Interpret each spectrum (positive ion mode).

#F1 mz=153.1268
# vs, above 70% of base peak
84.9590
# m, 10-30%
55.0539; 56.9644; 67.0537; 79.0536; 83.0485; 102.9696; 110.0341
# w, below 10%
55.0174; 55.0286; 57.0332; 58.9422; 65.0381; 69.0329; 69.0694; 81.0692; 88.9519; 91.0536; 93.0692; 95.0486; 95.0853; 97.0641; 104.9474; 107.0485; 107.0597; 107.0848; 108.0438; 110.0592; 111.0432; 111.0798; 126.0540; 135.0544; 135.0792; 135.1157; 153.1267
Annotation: Likely formula C10H16O ([M+H]+, ion C10H17O+). Much of the strong signal is not assigned to this ion. Observed at 159 s.

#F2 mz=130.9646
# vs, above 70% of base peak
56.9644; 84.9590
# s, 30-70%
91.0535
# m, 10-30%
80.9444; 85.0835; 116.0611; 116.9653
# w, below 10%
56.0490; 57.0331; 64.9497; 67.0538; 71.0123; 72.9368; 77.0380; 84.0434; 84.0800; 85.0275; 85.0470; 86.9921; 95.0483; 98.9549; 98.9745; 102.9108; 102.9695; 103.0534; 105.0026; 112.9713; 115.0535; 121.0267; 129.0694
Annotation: Mass differences fit CH2O2 to 84.9590, C2H2O3 to 56.9644. Observed at 159 s.

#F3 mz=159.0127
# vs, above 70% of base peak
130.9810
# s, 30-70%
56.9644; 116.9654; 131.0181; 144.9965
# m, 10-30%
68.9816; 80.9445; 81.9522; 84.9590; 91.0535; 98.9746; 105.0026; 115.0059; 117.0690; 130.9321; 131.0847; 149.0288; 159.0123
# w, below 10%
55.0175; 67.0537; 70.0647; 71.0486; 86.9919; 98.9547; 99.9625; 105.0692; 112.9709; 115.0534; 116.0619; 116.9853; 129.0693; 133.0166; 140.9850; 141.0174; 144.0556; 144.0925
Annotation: Mass differences fit CO to 131.0181, C2H4 to 130.9810, C3H6 to 116.9654. Fragments with one fitting formula: 55.0175 C3H3O+. Observed at 159 s.

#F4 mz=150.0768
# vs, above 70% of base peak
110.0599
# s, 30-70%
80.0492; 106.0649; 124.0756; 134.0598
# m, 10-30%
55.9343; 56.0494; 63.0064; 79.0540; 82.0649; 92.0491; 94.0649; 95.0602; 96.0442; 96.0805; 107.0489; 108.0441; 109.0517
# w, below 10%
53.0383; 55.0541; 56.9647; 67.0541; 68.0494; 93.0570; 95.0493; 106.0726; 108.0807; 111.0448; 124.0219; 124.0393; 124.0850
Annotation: Tentative composition C6H8N5+. Observed at 159 s.

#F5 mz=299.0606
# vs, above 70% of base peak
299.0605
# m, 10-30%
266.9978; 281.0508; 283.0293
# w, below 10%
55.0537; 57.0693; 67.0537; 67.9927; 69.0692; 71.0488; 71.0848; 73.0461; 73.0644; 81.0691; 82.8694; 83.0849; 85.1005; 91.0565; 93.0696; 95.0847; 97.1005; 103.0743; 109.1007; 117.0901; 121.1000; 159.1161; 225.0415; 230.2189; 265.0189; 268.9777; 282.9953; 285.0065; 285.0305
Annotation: Fragments with one fitting formula: 95.0847 C7H11+, 69.0692 C5H9+, 57.0693 C4H9+. Observed at 160 s.

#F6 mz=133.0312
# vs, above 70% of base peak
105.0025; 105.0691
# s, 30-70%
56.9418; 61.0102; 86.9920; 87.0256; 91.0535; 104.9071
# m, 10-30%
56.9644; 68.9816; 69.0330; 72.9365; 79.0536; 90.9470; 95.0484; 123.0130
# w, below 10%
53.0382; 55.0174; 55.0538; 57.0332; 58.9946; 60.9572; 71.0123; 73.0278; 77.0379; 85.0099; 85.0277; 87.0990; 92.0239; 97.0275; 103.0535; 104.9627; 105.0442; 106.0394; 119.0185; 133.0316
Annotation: Mass differences fit CH2O2 to 87.0256. Tentative composition C5H9O2S+. Another ion of the same compound would help confirm this. Much of the strong signal is not assigned to this ion. Observed at 160 s.

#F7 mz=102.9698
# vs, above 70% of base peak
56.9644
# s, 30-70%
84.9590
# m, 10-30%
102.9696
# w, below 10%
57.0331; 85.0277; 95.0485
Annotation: Likely calcium adduct ion: CaCH3O3+. Confidence 0.91. Observed at 160 s.

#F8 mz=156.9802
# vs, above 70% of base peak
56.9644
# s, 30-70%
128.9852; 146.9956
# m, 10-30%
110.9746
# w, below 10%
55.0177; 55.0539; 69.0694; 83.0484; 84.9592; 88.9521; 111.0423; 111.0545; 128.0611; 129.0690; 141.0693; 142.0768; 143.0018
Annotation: Mass differences fit CO to 128.9852, CH2O2 to 110.9746. Observed at 161 s.

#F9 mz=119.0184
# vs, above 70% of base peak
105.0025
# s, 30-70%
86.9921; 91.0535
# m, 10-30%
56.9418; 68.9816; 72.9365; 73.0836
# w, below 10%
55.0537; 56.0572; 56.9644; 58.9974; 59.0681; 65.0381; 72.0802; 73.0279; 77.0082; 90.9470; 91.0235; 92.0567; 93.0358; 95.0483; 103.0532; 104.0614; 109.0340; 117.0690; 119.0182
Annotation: Likely magnesium adduct ion: MgC2H7O4+. Confidence 0.87. Observed at 162 s.

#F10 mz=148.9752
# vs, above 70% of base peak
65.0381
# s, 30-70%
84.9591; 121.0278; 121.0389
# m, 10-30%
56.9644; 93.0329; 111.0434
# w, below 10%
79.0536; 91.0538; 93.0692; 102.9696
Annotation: Mass differences fit CH2O2 + H2O to 84.9591. Observed at 162 s.

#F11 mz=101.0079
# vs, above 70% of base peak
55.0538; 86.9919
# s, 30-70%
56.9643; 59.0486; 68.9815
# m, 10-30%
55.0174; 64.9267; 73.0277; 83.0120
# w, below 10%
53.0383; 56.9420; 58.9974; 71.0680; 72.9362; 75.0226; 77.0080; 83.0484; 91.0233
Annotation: Mass differences fit CH4O to 68.9815. Observed at 162 s.

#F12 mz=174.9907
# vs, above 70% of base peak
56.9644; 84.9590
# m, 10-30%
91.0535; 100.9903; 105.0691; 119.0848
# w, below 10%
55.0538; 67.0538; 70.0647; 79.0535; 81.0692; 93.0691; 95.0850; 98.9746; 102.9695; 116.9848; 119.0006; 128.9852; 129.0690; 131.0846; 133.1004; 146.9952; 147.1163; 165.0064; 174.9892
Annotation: Likely calcium adduct ion: CaC4H7O5+. This scan alone may not settle the call. Confidence 0.91. Observed at 163 s.

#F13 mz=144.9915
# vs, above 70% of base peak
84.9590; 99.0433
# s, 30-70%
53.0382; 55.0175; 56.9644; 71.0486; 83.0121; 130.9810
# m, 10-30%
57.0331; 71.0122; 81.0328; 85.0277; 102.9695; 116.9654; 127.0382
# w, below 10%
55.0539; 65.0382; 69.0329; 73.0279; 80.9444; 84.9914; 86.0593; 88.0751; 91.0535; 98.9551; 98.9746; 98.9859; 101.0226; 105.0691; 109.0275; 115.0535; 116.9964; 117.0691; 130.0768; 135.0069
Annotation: Fragments with one fitting formula: 83.0121 C4H3O2+, 71.0122 C3H3O2+. Observed at 163 s.

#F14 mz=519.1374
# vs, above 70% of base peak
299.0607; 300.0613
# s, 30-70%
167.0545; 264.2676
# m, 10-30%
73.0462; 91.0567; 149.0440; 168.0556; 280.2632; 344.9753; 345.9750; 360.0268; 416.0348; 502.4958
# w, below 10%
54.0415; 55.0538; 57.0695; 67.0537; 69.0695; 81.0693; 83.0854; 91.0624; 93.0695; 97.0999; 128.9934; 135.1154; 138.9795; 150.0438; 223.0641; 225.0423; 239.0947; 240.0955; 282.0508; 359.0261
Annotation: Likely siloxane background ion. This scan alone may not settle the call. Confidence 0.93. Observed at 163 s.

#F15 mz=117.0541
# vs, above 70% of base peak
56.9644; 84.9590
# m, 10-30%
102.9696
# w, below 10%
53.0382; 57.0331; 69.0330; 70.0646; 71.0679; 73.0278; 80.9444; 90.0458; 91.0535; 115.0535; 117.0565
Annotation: Tentative composition C5H9O3+. The call may need more than this one scan. Much of the strong signal is not assigned to this ion. Observed at 163 s.

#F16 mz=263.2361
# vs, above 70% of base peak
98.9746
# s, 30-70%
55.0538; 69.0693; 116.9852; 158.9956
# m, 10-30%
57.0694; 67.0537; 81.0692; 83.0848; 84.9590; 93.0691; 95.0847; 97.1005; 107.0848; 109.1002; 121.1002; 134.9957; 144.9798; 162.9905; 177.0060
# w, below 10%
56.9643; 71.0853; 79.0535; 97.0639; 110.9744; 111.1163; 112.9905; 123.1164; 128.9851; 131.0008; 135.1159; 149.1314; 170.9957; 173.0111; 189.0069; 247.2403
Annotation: The ion is C18H31O+. Confidence 1.00. Observed at 163 s.
Candidates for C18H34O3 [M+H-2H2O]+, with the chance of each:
- octadec-9-eneperoxoic acid, CCCCCCCCC=CCCCCCCCC(=O)OO (0.20)
- something else (0.80)

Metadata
Organism: Homo sapiens
Acquired on: Orbitrap Fusion Lumos
Study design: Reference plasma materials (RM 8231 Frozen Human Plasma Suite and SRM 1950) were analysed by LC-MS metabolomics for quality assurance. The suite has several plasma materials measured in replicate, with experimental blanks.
Material: plasma (NIST SRM 1950)
Extract: cold ethanol protein precipitation
Method: C18 HSS T3, positive mode
Dataset: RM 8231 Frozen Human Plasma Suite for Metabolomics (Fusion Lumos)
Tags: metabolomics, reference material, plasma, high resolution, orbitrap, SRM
